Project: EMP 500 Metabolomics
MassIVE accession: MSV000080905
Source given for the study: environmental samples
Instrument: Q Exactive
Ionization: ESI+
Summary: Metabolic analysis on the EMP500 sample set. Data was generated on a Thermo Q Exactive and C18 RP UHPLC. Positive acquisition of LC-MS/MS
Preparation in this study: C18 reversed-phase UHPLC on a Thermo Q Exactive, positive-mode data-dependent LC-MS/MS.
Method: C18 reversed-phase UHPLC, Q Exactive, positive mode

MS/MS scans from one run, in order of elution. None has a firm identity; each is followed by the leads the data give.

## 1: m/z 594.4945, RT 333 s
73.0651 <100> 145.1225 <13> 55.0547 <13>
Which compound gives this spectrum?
Tentative composition C32H68NO8+.
Candidates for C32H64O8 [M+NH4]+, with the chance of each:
  1,6,11,16,21,26,31,36-octaoxacyclotetracontane, C1CCOCCCCOCCCCOCCCCOCCCCOCCCCOCCCCOCCCCOC1 0.32
  other 0.68
Peak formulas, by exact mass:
  55.0547: C4H7+
  73.0651: C4H9O+
  145.1225: C8H17O2+

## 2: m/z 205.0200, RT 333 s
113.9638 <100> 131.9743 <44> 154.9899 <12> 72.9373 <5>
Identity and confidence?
Likely inorganic or metal-containing ion.

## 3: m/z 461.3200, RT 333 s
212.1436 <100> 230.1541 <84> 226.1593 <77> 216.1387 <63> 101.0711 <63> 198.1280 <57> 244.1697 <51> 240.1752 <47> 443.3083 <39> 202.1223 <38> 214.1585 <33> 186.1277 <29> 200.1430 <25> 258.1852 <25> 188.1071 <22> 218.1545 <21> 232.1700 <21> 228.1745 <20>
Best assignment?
Losses from the precursor: H2O to 443.3083. Ranked ion formulas (unconfirmed): C27H45N2O2S+ (96% of fragment height). The first would be C27H44N2O2S as [M+H]+. Under C27H45N2O2S+: assigned ions: 443.3083 C27H43N2OS+, 258.1852 C17H24NO+, 244.1697 C16H22NO+, 240.1752 C17H22N+, 232.1700 C15H22NO+, 230.1541 C15H20NO+, 228.1745 C16H22N+, 226.1593 C16H20N+, 218.1545 C14H20NO+, 216.1387 C14H18NO+, 214.1585 C15H20N+, 212.1436 C15H18N+, 202.1223 C13H16NO+, 200.1430 C14H18N+, 198.1280 C14H16N+, 188.1071 C12H14NO+, 186.1277 C13H16N+, 101.0711 C4H9N2O+. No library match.

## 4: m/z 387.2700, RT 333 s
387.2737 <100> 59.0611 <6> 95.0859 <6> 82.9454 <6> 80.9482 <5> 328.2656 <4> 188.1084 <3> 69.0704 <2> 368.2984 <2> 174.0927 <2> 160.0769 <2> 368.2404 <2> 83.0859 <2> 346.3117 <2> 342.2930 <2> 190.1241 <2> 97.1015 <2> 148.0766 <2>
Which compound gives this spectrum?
By mass alone: 97.1015 C7H13+, 95.0859 C7H11+, 83.0859 C6H11+, 69.0704 C5H9+, 59.0611 C2H7N2+. Formula: undetermined. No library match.

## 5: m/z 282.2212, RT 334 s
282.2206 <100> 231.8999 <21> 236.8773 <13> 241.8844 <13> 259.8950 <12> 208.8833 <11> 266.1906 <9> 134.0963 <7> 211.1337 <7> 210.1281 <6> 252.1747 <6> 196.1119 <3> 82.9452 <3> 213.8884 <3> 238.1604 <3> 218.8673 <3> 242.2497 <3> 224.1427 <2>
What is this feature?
Tentative composition C20H28N+. A better scan would help confirm this.

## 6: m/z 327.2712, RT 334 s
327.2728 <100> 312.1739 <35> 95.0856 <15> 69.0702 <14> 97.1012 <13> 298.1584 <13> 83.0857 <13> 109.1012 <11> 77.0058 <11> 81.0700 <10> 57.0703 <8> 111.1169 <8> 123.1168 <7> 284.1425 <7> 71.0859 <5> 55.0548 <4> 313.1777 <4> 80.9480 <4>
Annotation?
By mass alone: 123.1168 C9H15+, 111.1169 C8H15+, 109.1012 C8H13+, 97.1012 C7H13+, 95.0856 C7H11+, 83.0857 C6H11+, 81.0700 C6H9+, 71.0859 C5H11+, 69.0702 C5H9+, 57.0703 C4H9+, 55.0548 C4H7+. Formula: undetermined. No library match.

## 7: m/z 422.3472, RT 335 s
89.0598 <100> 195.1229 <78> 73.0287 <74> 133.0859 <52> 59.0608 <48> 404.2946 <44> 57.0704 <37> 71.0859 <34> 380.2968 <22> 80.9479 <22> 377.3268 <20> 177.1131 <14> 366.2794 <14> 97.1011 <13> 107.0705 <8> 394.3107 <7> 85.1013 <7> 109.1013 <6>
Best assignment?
C22H48NO6+; most likely C22H44O6 as [M+NH4]+. No structure assigned. Class: Carboxylic acids and derivatives.
Candidates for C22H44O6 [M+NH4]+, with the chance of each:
  CCCCCCCCCCCCCOCCOCCOCCOCCOC=O (in silico) 0.20
  other 0.80
Peak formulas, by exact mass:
  57.0704: C4H9+
  71.0859: C5H11+
  73.0287: C3H5O2+
  85.1013: C6H13+
  97.1011: C7H13+
  107.0705: C4H11O3+
  109.1013: C8H13+
  195.1229: C8H19O5+
  377.3268: C21H45O5+ (CH3NO lost)

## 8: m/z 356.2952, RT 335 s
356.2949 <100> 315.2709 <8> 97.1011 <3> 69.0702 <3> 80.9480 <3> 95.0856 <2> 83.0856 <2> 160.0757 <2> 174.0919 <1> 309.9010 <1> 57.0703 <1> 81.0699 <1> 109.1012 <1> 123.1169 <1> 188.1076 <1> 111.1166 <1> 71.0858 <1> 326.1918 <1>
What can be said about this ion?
By mass alone: 123.1169 C9H15+, 111.1166 C8H15+, 109.1012 C8H13+, 97.1011 C7H13+, 95.0856 C7H11+, 83.0856 C6H11+, 81.0699 C6H9+, 71.0858 C5H11+, 69.0702 C5H9+, 57.0703 C4H9+. Formula: undetermined. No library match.

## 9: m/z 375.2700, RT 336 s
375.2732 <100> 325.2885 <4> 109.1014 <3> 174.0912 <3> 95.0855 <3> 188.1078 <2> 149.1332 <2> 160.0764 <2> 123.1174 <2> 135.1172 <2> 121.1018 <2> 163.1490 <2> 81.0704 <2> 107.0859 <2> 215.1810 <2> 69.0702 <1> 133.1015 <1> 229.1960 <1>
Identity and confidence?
By mass alone: 163.1490 C12H19+, 149.1332 C11H17+, 135.1172 C10H15+, 133.1015 C10H13+, 123.1174 C9H15+, 121.1018 C9H13+, 109.1014 C8H13+, 107.0859 C8H11+, 95.0855 C7H11+, 81.0704 C6H9+, 69.0702 C5H9+. Formula: undetermined. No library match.

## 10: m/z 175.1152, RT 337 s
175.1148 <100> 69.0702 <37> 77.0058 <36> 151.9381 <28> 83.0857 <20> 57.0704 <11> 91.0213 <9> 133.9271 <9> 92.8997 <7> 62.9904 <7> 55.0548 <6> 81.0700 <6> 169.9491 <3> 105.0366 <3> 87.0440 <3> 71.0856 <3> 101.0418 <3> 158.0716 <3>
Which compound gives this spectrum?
Tentative composition C9H19OS+.
Candidates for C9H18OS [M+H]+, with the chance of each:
  CCCCCCCCC=S=O (in silico) 0.13
  other 0.87
Peak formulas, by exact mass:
  55.0548: C4H7+ (C5H12OS lost)
  57.0704: C4H9+ (C5H10OS lost)
  62.9904: CH3OS+ (C8H16 lost)
  69.0702: C5H9+ (C4H10OS lost)
  71.0856: C5H11+ (C4H8OS lost)
  77.0058: C2H5OS+ (C7H14 lost)
  81.0700: C6H9+ (C3H10OS lost)
  83.0857: C6H11+ (C3H8OS lost)
  91.0213: C3H7OS+ (C6H12 lost)
  101.0418: C5H9S+ (C4H10O lost)
  105.0366: C4H9OS+ (C5H10 lost)
  175.1148: C9H19OS+ precursor

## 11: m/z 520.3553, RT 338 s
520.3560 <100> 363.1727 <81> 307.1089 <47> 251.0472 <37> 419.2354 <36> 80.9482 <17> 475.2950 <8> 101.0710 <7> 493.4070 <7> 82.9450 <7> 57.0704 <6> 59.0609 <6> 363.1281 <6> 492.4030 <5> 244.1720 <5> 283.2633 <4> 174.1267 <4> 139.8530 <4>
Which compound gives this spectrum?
Likely bis(2,4-ditert-butylphenyl) ethyl phosphate, CCOP(=O)(Oc1ccc(C(C)(C)C)cc1C(C)(C)C)Oc1ccc(C(C)(C)C)cc1C(C)(C)C (C30H47O4P, [M+NH4]+).
Candidates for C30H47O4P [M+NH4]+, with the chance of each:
  bis(2,4-ditert-butylphenyl) ethyl phosphate, CCOP(=O)(Oc1ccc(C(C)(C)C)cc1C(C)(C)C)Oc1ccc(C(C)(C)C)cc1C(C)(C)C 0.72
  other 0.28
Peak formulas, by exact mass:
  57.0704: C4H9+
  251.0472: C12H12O4P+
  307.1089: C16H20O4P+
  363.1727: C20H28O4P+ (C10H23N lost)
  419.2354: C24H36O4P+ (C6H15N lost)
  475.2950: C28H44O4P+ (C2H7N lost)
  520.3560: C30H51NO4P+ precursor

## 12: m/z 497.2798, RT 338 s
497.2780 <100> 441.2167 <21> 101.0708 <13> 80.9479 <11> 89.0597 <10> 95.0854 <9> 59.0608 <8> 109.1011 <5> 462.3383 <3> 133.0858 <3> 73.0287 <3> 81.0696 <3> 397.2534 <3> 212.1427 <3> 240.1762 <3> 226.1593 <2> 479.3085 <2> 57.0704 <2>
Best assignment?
Tentatively Cc1c(C)c(S(=O)(=O)NC(N)=NCCCC(N)C(=O)OC(C)(C)C)c(C)c2c1OC(C)(C)CC2 (C24H40N4O5S, [M+H]+). A better scan would help confirm this.
Candidates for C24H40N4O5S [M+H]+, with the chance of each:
  Cc1c(C)c(S(=O)(=O)NC(N)=NCCCC(N)C(=O)OC(C)(C)C)c(C)c2c1OC(C)(C)CC2 0.53
  other 0.47
Peak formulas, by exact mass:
  57.0704: C4H9+
  59.0608: C2H7N2+
  73.0287: C3H5O2+
  81.0696: C6H9+
  95.0854: C7H11+
  101.0708: C4H9N2O+
  109.1011: C8H13+
  212.1427: C15H18N+
  226.1593: C16H20N+
  397.2534: C21H37N2O3S+ (C3H4N2O2 lost)
  441.2167: C20H33N4O5S+ (C4H8 lost)
  497.2780: C24H41N4O5S+ precursor

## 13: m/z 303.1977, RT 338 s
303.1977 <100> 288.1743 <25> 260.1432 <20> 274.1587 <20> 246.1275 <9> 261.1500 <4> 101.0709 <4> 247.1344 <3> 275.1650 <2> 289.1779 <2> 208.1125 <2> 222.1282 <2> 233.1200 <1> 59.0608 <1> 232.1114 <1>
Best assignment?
Losses from the precursor: C3H6 to 261.1500, C4H8 to 247.1344. By mass alone: 101.0709 C4H9N2O+, 59.0608 C2H7N2+. Formula: undetermined. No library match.

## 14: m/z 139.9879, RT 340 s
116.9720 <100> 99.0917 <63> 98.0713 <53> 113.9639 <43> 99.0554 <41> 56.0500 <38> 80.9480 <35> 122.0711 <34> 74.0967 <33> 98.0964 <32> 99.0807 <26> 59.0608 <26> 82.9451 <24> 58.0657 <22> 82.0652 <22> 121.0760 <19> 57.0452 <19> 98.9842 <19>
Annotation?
Formula: undetermined. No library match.

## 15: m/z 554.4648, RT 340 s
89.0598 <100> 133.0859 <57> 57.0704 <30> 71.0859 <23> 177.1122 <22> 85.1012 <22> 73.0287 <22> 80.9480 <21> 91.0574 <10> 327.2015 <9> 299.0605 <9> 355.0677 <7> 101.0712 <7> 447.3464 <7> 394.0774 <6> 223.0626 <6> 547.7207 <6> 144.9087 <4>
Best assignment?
[M+NH4]+ of C29H60O8; a weak lead is CCCCCCCCCCCCCCCOCCOCCOCCOCCOCCOCCOCCO or something close to it. Class: Organooxygen compounds.
Candidates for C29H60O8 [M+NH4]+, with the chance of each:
  CCCCCCCCCCCCCCCOCCOCCOCCOCCOCCOCCOCCO 0.61
  other 0.39
Peak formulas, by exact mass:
  57.0704: C4H9+
  71.0859: C5H11+
  73.0287: C3H5O2+
  85.1012: C6H13+
  327.2015: C14H31O8+

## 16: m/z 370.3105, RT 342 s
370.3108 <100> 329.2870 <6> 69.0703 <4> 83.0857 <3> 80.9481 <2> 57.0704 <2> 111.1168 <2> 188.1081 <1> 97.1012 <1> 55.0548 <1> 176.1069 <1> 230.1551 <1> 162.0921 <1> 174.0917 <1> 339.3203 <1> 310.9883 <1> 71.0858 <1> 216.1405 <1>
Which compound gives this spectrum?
Tentative composition C25H40NO+. May be an in-source fragment.
Peak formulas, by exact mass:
  55.0548: C4H7+
  57.0704: C4H9+
  69.0703: C5H9+
  71.0858: C5H11+
  83.0857: C6H11+
  97.1012: C7H13+
  111.1168: C8H15+
  162.0921: C10H12NO+
  174.0917: C11H12NO+ (C14H28 lost)
  176.1069: C11H14NO+ (C14H26 lost)
  188.1081: C12H14NO+ (C13H26 lost)
  230.1551: C15H20NO+ (C10H20 lost)
  370.3108: C25H40NO+ precursor

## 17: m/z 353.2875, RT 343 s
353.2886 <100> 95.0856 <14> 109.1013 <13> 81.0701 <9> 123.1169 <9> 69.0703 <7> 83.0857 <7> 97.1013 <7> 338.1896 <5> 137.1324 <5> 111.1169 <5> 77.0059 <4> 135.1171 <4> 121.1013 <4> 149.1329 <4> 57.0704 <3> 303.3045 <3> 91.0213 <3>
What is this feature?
By mass alone: 149.1329 C11H17+, 137.1324 C10H17+, 135.1171 C10H15+, 123.1169 C9H15+, 121.1013 C9H13+, 111.1169 C8H15+, 109.1013 C8H13+, 97.1013 C7H13+, 95.0856 C7H11+, 83.0857 C6H11+, 81.0701 C6H9+, 69.0703 C5H9+, 57.0704 C4H9+. Ranked ion formulas (unconfirmed): C22H41OS+ (95% of fragment height). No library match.

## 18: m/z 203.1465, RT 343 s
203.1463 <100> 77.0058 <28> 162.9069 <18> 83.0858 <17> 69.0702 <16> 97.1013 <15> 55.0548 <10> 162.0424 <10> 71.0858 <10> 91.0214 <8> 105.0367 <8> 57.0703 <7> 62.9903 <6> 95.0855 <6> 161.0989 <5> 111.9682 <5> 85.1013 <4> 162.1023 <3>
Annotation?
C11H23OS+; most likely C11H22OS as [M+H]+. No structure assigned.
Peak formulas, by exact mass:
  55.0548: C4H7+ (C7H16OS lost)
  57.0703: C4H9+ (C7H14OS lost)
  62.9903: CH3OS+ (C10H20 lost)
  69.0702: C5H9+ (C6H14OS lost)
  71.0858: C5H11+ (C6H12OS lost)
  77.0058: C2H5OS+ (C9H18 lost)
  83.0858: C6H11+ (C5H12OS lost)
  85.1013: C6H13+ (C5H10OS lost)
  91.0214: C3H7OS+ (C8H16 lost)
  95.0855: C7H11+ (C4H12OS lost)
  97.1013: C7H13+ (C4H10OS lost)
  105.0367: C4H9OS+ (C7H14 lost)
  161.0989: C8H17OS+ (C3H6 lost)
  203.1463: C11H23OS+ precursor

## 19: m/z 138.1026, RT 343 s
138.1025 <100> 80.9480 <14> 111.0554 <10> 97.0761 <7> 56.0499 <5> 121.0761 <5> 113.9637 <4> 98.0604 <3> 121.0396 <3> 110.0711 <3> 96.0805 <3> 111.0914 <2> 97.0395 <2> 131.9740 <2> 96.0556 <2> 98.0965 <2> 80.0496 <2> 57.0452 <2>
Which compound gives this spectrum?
Tentative composition C7H12N3+.

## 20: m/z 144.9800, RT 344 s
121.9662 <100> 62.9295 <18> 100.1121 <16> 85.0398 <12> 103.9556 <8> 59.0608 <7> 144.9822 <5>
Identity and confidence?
Likely inorganic or metal-containing ion. A better scan would help confirm this.

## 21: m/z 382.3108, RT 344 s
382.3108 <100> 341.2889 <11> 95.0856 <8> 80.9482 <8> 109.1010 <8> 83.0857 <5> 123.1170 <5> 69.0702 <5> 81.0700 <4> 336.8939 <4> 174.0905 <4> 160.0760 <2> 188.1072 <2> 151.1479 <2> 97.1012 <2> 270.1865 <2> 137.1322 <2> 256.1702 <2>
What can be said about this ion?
Tentative composition C26H40NO+.
Peak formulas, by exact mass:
  69.0702: C5H9+
  81.0700: C6H9+
  83.0857: C6H11+
  95.0856: C7H11+
  97.1012: C7H13+
  109.1010: C8H13+
  123.1170: C9H15+
  137.1322: C10H17+
  151.1479: C11H19+
  160.0760: C10H10NO+
  188.1072: C12H14NO+ (C14H26 lost)
  256.1702: C17H22NO+ (C9H18 lost)
  270.1865: C18H24NO+ (C8H16 lost)
  382.3108: C26H40NO+ precursor

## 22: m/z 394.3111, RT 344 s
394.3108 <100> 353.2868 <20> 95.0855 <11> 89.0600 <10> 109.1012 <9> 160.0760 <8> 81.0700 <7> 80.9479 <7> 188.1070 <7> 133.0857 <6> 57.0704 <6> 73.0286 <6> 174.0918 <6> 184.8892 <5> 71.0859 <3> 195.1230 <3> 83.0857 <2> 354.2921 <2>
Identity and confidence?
By mass alone: 109.1012 C8H13+, 95.0855 C7H11+, 89.0600 C4H9O2+, 83.0857 C6H11+, 81.0700 C6H9+, 73.0286 C3H5O2+, 71.0859 C5H11+, 57.0704 C4H9+. Formula: undetermined. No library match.

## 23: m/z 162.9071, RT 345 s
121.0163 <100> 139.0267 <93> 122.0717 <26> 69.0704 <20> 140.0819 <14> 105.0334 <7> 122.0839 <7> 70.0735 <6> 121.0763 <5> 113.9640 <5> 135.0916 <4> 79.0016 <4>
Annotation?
Formula: undetermined. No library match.

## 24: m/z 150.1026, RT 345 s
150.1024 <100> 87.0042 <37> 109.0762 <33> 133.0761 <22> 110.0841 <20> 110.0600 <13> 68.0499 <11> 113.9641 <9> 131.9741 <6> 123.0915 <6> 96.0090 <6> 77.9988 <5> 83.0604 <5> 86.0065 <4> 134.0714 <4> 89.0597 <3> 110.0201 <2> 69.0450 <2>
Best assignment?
Composition C8H12N3+; not identified further. A better scan would help confirm this.
Peak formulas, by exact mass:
  68.0499: C4H6N+ (C4H6N2 lost)
  69.0450: C3H5N2+ (C5H7N lost)
  83.0604: C4H7N2+ (C4H5N lost)
  109.0762: C6H9N2+ (C2H3N lost)
  123.0915: C7H11N2+ (HCN lost)
  133.0761: C8H9N2+ (NH3 lost)
  134.0714: C7H8N3+ (CH4 lost)
  150.1024: C8H12N3+ precursor

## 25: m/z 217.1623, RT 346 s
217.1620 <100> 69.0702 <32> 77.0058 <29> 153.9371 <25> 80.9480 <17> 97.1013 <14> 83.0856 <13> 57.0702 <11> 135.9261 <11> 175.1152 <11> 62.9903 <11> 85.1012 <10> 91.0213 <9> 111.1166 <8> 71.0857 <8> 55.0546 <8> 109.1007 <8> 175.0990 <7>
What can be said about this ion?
C12H25OS+; most likely C12H24OS as [M+H]+. No structure assigned.
Candidates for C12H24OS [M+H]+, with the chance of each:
  CCCCCCCCCCCC=S=O (in silico) 0.15
  other 0.85
Peak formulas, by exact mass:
  55.0546: C4H7+ (C8H18OS lost)
  57.0702: C4H9+ (C8H16OS lost)
  62.9903: CH3OS+ (C11H22 lost)
  69.0702: C5H9+ (C7H16OS lost)
  71.0857: C5H11+ (C7H14OS lost)
  77.0058: C2H5OS+ (C10H20 lost)
  83.0856: C6H11+ (C6H14OS lost)
  85.1012: C6H13+ (C6H12OS lost)
  91.0213: C3H7OS+ (C9H18 lost)
  97.1013: C7H13+ (C5H12OS lost)
  109.1007: C8H13+ (C4H12OS lost)
  111.1166: C8H15+ (C4H10OS lost)
  175.1152: C9H19OS+ (C3H6 lost)
  217.1620: C12H25OS+ precursor
